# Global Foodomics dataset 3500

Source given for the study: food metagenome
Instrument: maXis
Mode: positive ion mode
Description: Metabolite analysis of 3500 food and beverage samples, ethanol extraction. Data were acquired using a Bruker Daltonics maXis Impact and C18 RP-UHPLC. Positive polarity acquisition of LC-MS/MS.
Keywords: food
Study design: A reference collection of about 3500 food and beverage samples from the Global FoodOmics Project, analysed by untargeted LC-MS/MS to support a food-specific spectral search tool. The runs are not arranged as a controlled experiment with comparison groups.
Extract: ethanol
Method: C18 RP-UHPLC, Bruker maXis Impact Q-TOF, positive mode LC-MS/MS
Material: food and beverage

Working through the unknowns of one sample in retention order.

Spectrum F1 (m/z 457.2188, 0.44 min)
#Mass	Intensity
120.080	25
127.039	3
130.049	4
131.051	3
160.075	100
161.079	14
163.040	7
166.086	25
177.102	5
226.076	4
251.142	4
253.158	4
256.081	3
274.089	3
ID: Ion formula probably C21H33N2O9+. This ion alone may not settle the call.
Annotated peaks: 177.102 C10H13N2O+; 166.086 C9H12NO2+; 160.075 C10H10NO+; 120.080 C8H10N+

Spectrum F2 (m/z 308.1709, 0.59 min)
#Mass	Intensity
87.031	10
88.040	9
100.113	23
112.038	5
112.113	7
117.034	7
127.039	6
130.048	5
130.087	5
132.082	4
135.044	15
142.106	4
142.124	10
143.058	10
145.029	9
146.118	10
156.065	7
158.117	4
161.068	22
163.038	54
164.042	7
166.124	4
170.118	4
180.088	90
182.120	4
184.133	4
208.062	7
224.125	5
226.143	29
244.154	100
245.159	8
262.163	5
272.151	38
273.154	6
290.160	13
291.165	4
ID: C13H26NO7+; most likely C13H25NO7 as [M+H]+. No structure assigned.
Annotated peaks: 290.160 C13H24NO6+ loss of H2O; 272.151 C13H22NO5+ loss of 2 H2O; 244.154 C12H22NO4+ loss of CH2O2 + H2O; 163.038 C9H7O3+; 158.117 C8H16NO2+; 156.065 C7H10NO3+; 146.118 C7H16NO2+; 145.029 C9H5O2+; 135.044 C8H7O2+; 130.087 C6H12NO2+; 127.039 C6H7O3+; 117.034 C8H5O+; 112.113 C7H14N+; 100.113 C6H14N+; 88.040 C3H6NO2+

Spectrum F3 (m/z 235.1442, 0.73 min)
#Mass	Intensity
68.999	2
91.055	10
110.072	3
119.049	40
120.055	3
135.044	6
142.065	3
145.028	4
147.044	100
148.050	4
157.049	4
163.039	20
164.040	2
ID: Tentatively Coumaroyl putrescin, NCCCCNC(=O)C=Cc1ccc(O)cc1 (C13H18N2O2, [M+H]+). Class: Cinnamic acids and derivatives.
Annotated peaks: 147.044 C9H7O2+ loss of C4H12N2; 135.044 C8H7O2+; 119.049 C8H7O+; 91.055 C7H7+
Structure candidates for C13H18N2O2 [M+H]+, most likely first: Coumaroyl putrescin, NCCCCNC(=O)C=Cc1ccc(O)cc1: 56%; not listed: 44%

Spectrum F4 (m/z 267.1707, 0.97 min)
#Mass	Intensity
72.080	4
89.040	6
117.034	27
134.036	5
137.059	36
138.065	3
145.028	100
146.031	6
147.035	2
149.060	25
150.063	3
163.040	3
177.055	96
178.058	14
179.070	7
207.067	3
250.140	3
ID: Likely COc1cc(CCC(=O)NCCCCN)ccc1O (C14H22N2O3, [M+H]+). Class: Phenols. A better scan would help confirm this.
Annotated peaks: 149.060 C9H9O2+; 145.028 C9H5O2+; 137.059 C8H9O2+ from *Cc1ccc(O)c(OC)c1; 117.034 C8H5O+; 72.080 C4H10N+ from *CCCCN
Structure candidates for C14H22N2O3 [M+H]+, most likely first: COc1cc(CCC(=O)NCCCCN)ccc1O: 72%; not listed: 28%

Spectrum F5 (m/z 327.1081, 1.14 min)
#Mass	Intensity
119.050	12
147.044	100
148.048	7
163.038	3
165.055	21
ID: Likely Coumaroyl Hexoside, O=C(C=Cc1ccc(O)cc1)OC1OC(CO)C(O)C(O)C1O or a close isomer (C15H18O8, [M+H]+). Class: Cinnamic acids and derivatives.
Annotated peaks: 165.055 C9H9O3+; 147.044 C9H7O2+; 119.050 C8H7O+
Structure candidates for C15H18O8 [M+H]+, most likely first: Coumaroyl Hexoside, O=C(C=Cc1ccc(O)cc1)OC1OC(CO)C(O)C(O)C1O: 17%; O=C(O)C=Cc1ccc(OC2OC(CO)C(O)C(O)C2O)cc1: 7%; O=C(C=Cc1ccccc1O)OC1OC(CO)C(O)C(O)C1O: 4%; O=C(C=Cc1ccc(O)cc1)OCC1OC(O)C(O)C(O)C1O: 3%; O=c1ccc2c(o1)CC(OC1OC(CO)C(O)C(O)C1O)C=C2: 3%; not listed: 66%

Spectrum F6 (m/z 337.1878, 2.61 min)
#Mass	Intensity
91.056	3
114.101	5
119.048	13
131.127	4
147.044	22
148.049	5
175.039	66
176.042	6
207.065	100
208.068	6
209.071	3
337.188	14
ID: Tentatively Sinapoylagmatine, COc1cc(C=CC(=O)NCCCCN=C(N)N)cc(OC)c1O (C16H24N4O4, [M+H]+). Class: Cinnamic acids and derivatives.
Annotated peaks: 337.188 C16H25N4O4+ (precursor); 207.065 C11H11O4+; 175.039 C10H7O3+; 147.044 C9H7O2+
Structure candidates for C16H24N4O4 [M+H]+, most likely first: Sinapoylagmatine, COc1cc(C=CC(=O)NCCCCN=C(N)N)cc(OC)c1O: 66%; not listed: 34%

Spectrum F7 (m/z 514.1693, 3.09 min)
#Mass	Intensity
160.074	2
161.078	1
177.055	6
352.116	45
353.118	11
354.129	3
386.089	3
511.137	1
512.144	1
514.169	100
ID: Ion formula probably C24H29NNaO10+.
Annotated peaks: 514.169 C24H29NNaO10+ (precursor); 386.089 C19H16NO8+; 352.116 C18H19NNaO5+; 177.055 C10H9O3+; 160.074 C8H11NNaO+

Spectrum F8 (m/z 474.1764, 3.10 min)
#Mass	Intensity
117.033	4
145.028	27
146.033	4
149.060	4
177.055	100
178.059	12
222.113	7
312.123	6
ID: Ion formula probably C24H28NO9+.
Annotated peaks: 312.123 C18H18NO4+; 222.113 C12H16NO3+; 177.055 C10H9O3+; 145.028 C9H5O2+

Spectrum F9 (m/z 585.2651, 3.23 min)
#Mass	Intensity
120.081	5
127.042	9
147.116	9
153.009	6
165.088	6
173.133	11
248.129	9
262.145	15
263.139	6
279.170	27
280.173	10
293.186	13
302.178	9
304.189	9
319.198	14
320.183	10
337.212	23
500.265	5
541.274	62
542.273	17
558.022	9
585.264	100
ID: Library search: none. Formula: undetermined. Mass differences fit CO2 to 541.274. Small ions: 173.133 C13H17+, 120.081 C8H10N+.

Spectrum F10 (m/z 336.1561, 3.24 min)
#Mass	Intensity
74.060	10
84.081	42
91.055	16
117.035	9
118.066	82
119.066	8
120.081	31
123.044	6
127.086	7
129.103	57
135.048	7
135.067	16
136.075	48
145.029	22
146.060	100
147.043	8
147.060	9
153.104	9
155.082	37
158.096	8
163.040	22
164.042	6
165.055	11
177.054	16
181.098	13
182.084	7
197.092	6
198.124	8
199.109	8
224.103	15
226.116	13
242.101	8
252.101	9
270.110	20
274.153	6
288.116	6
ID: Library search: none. Formula: undetermined. Small ions: 155.082 C7H11N2O2+, 120.081 C8H10N+, 118.066 C8H8N+, 91.055 C7H7+, 84.081 C5H10N+, 74.060 C3H8NO+.

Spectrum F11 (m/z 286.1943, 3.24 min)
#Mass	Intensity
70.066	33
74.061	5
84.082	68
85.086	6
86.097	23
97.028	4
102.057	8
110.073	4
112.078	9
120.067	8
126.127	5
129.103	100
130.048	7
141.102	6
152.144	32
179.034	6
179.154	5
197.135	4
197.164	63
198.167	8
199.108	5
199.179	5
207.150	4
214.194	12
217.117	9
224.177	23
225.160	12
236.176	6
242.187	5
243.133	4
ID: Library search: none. Formula: undetermined. Small ions: 129.103 C6H13N2O+, 86.097 C5H12N+, 84.082 C5H10N+.

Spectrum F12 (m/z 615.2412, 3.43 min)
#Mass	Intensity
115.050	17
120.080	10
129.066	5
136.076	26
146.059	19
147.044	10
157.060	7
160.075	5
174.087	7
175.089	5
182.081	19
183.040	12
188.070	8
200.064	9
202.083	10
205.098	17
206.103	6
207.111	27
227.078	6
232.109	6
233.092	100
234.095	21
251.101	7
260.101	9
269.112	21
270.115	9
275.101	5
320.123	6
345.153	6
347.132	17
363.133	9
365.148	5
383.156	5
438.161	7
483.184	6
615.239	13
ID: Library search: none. Formula: undetermined. Small ions: 136.076 C8H10NO+, 129.066 C5H9N2O2+, 115.050 C4H7N2O2+.

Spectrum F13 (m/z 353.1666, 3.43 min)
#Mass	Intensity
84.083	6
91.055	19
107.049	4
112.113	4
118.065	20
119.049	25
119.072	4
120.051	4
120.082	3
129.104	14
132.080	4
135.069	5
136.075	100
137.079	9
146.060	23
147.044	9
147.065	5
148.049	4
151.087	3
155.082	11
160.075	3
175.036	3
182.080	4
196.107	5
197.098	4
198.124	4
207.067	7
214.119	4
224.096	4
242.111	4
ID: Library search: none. Formula: undetermined. Small ions: 155.082 C7H11N2O2+, 118.065 C8H8N+, 91.055 C7H7+.

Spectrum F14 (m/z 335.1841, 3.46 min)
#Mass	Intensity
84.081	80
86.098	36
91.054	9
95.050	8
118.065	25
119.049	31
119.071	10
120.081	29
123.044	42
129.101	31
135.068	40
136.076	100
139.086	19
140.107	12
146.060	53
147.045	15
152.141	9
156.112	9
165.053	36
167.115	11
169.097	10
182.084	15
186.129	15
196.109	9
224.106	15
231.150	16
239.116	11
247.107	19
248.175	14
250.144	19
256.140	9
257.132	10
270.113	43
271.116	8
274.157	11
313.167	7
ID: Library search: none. Formula: undetermined. Small ions: 169.097 C8H13N2O2+, 140.107 C8H14NO+, 136.076 C8H10NO+, 120.081 C8H10N+, 119.071 C5H11O3+, 118.065 C8H8N+, 91.054 C7H7+, 84.081 C5H10N+.

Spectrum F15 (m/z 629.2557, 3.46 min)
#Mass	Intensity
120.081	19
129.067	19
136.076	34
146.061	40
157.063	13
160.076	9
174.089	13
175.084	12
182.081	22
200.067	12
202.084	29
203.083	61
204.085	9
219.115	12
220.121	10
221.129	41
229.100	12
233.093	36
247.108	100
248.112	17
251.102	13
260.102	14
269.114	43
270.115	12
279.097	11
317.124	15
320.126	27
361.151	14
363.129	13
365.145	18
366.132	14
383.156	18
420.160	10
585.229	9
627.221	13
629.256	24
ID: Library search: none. Formula: undetermined. Small ions: 136.076 C8H10NO+, 129.067 C5H9N2O2+, 120.081 C8H10N+.

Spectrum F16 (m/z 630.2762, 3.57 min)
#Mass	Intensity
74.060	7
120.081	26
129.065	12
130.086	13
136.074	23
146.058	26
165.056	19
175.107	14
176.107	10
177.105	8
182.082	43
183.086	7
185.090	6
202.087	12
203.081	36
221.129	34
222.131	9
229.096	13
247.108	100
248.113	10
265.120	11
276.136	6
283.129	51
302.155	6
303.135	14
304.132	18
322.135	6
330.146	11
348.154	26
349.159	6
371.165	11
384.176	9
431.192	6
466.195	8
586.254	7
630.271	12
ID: Ion formula probably C30H40N5O10+.
Annotated peaks: 630.271 C30H40N5O10+ (precursor); 466.195 C20H28N5O8+; 384.176 C17H26N3O7+; 348.154 C14H24N2O8+•; 330.146 C17H20N3O4+; 303.135 C16H19N2O4+; 302.155 C21H20NO+; 283.129 C13H19N2O5+; 265.120 C13H17N2O4+; 247.108 C13H15N2O3+; 229.096 C11H11N5O+•; 221.129 C12H17N2O2+; 203.081 C11H11N2O2+; 202.087 C12H12NO2+; 182.082 C9H12NO3+; 176.107 C11H14NO+; 165.056 C9H9O3+; 136.074 C6H8N4+•; 130.086 C6H12NO2+; 129.065 C5H9N2O2+; 120.081 C8H10N+; 74.060 C3H8NO+
